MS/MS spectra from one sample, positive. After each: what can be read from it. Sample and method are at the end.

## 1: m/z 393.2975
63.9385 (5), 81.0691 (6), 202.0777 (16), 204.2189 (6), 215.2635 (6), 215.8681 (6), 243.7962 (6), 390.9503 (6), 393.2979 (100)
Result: Ion formula C22H42NaO4+; adduct and structure open. Another ion of the same compound would help confirm this. Elutes at 1765 s. CE 25.

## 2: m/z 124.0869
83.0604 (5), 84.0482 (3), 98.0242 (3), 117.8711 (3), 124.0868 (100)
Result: Ion formula C6H10N3+; adduct and structure open. Elutes at 1891 s. CE 25.

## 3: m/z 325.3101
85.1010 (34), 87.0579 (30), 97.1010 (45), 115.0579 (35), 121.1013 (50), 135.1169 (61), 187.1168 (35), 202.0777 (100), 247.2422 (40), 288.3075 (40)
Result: Ion formula probably C21H41O2+. A better scan would help confirm this. Much of the strong signal is not assigned to this ion. Elutes at 1815 s. CE 25.

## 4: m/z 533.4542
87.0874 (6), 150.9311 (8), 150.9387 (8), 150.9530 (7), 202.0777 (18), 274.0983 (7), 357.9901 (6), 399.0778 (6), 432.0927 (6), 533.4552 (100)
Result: Ion formula C32H62NaO4+; adduct and structure open. Another ion of the same compound would help confirm this. Elutes at 1824 s. CE 25.

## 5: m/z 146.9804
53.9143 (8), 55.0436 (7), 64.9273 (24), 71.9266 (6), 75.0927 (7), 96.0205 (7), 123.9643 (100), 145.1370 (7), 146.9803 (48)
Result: Reads as inorganic or metal-containing ion. Estimated probability 0.65. Elutes at 1863 s. CE 25.

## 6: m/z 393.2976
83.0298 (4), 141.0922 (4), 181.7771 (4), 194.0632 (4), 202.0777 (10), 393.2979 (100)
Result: Ion formula C22H42NaO4+; adduct and structure open. Another ion of the same compound would help confirm this. Elutes at 1780 s. CE 25.

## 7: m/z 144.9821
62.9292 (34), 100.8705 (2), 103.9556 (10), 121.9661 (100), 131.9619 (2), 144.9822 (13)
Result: Reads as inorganic or metal-containing ion. Estimated probability 0.80. Elutes at 1789 s. CE 25.

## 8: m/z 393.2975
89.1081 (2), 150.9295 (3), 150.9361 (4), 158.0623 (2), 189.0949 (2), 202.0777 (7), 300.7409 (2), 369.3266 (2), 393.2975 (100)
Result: Ion formula C22H42NaO4+; adduct and structure open. A better scan would help confirm this. Elutes at 1754 s. CE 25.

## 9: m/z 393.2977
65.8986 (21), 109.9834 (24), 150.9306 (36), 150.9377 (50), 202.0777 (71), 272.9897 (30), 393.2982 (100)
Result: Ion formula C22H42NaO4+; adduct and structure open. Another ion of the same compound would help confirm this. Elutes at 1873 s. CE 25.

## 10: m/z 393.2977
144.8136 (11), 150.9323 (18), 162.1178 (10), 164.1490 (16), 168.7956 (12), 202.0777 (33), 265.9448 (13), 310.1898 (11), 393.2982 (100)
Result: Ion formula C22H42NaO4+; adduct and structure open. Another ion of the same compound would help confirm this. Elutes at 1853 s. CE 25.

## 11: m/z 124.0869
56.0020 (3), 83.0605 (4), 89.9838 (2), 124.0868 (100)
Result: Ion formula C6H10N3+; adduct and structure open. Elutes at 1789 s. CE 25.

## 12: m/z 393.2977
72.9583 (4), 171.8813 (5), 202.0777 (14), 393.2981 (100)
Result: Ion formula probably C22H42NaO4+. A better scan would help confirm this. Elutes at 1928 s. CE 25.

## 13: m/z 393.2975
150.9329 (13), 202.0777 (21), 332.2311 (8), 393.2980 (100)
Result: Ion formula C22H42NaO4+; adduct and structure open. Another ion of the same compound would help confirm this. Elutes at 1765 s. CE 25.

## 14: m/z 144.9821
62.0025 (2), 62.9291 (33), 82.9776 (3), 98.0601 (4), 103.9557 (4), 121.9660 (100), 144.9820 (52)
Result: Reads as inorganic or metal-containing ion. Estimated probability 0.80. Elutes at 1773 s. CE 25.

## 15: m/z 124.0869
83.0605 (5, C4H7N2+), 103.0848 (3), 124.0868 (100, C6H10N3+ precursor)
Result: Ion formula C6H10N3+; adduct and structure open. A better scan would help confirm this. Estimated probability 0.98. Elutes at 1897 s. CE 25.

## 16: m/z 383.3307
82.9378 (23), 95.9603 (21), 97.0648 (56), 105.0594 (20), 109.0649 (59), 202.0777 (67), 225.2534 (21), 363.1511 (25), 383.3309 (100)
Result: Ion formula C27H43O+; adduct and structure open. A better scan would help confirm this. Elutes at 1785 s. CE 25.

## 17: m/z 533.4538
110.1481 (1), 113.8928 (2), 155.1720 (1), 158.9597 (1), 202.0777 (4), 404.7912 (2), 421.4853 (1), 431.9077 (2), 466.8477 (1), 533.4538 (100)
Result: Ion formula C32H62NaO4+; adduct and structure open. Another ion of the same compound would help confirm this. Elutes at 1775 s. CE 25.

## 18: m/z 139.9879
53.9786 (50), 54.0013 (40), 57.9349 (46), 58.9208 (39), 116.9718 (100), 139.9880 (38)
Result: Reads as inorganic or metal-containing ion. Estimated probability 0.65. Elutes at 1893 s. CE 25.

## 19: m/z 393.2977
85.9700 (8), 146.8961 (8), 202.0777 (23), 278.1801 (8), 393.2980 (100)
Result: Ion formula C22H42NaO4+; adduct and structure open. Another ion of the same compound would help confirm this. Elutes at 1884 s. CE 25.

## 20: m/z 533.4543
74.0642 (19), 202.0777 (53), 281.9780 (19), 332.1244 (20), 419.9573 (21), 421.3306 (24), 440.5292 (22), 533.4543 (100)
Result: Ion formula C32H62NaO4+; adduct and structure open. Another ion of the same compound would help confirm this. Elutes at 1753 s. CE 25.

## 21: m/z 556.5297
148.9265 (14), 175.1955 (16), 202.0777 (43), 267.1942 (17), 270.2788 (42, C17H36NO+), 502.3493 (15), 520.5084 (22, C34H66NO2+), 538.5209 (100, C34H68NO3+), 539.5243 (26), 556.5309 (74, C34H70NO4+ precursor)
Result: Tentatively the lipid Cer 34:0;O3 (C34H69NO4, [M+H]+). Estimated probability 0.58. Elutes at 1854 s. CE 25.

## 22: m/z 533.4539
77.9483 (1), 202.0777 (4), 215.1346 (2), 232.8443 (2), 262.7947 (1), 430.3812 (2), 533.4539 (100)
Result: Ion formula C32H62NaO4+; adduct and structure open. Another ion of the same compound would help confirm this. Elutes at 1763 s. CE 25.

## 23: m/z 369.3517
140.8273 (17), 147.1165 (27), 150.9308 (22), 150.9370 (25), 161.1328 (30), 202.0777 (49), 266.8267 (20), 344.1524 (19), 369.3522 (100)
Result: Ion formula C27H45+; adduct and structure open. A better scan would help confirm this. Elutes at 1827 s. CE 25.

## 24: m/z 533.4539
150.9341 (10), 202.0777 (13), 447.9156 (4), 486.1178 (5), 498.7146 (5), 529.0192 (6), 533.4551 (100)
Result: Ion formula C32H62NaO4+; adduct and structure open. Another ion of the same compound would help confirm this. Elutes at 1763 s. CE 25.

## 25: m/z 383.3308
69.0700 (7, C5H9+), 95.0856 (9, C7H11+), 97.0648 (56, C6H9O+), 109.0648 (59, C7H9O+), 121.1009 (6, C9H13+), 123.0805 (9, C8H11O+), 202.0777 (13), 299.2386 (5), 365.3200 (6, C27H41+), 383.3314 (100, C27H43O+ precursor)
Result: [M+H]+ of C27H42O; best candidate, uncertain: CC(C)=CCCC(C)C1CCC2C3CC=C4CC(=O)CCC4(C)C3CCC12C. Class: Steroids and steroid derivatives. Estimated probability 0.61. Elutes at 1794 s. CE 25.
Possible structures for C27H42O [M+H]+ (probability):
- CC(C)=CCCC(C)C1CCC2C3CC=C4CC(=O)CCC4(C)C3CCC12C (61%)
- something else (39%)

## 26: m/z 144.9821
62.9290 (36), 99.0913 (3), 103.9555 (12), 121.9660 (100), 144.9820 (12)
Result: Reads as inorganic or metal-containing ion. Estimated probability 0.80. Elutes at 1911 s. CE 25.

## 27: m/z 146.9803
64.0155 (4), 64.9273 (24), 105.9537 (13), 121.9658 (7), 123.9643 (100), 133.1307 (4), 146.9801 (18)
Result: Likely magnesium adduct ion: MgC2H4N2O2Cl+. Estimated probability 0.69. Elutes at 1801 s. CE 25.

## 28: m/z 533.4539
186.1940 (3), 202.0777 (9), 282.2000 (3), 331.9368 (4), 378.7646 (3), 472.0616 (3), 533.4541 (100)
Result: Ion formula C32H62NaO4+; adduct and structure open. Another ion of the same compound would help confirm this. Elutes at 1822 s. CE 25.

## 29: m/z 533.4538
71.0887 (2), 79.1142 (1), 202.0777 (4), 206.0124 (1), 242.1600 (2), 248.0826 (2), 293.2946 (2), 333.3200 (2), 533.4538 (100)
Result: Ion formula C32H62NaO4+; adduct and structure open. Another ion of the same compound would help confirm this. Elutes at 1783 s. CE 25.

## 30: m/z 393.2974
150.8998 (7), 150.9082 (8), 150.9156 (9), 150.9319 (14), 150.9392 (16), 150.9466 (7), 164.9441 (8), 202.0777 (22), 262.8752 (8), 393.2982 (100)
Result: Ion formula probably C22H42NaO4+. A better scan would help confirm this. Elutes at 1793 s. CE 25.

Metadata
Organism: Homo sapiens
Acquired on: Thermo Fisher Scientific Orbitrap Fusion
This injection: extract: methanol; material: infant stool; clinical group: maternal vitamin D deficient (25-D <20 ng/mL); vitamin d status: Low; sample source: Infant Stool MS Ionization; chromatography: Reversed phase; Phenomenex Luna C18 (100 mm x 1 mm, 3-micron, 100 angstrom Pore)
Study: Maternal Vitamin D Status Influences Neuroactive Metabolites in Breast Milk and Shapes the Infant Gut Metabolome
